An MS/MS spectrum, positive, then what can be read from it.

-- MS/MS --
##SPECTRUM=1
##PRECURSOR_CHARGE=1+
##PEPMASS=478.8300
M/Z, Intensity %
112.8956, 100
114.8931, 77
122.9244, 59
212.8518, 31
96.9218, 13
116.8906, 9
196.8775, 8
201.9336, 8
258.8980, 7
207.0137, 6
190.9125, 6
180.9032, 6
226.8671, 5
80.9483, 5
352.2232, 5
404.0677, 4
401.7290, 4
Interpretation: Likely inorganic or metal-containing ion. Retention time: 0.2 min.

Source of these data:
Source: Mus musculus
Instrument: Q Exactive
Preparation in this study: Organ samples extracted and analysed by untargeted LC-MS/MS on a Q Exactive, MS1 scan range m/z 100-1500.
This injection: material: blood; sex: female
Data set: ABX 3D Mouse Plates 22-28
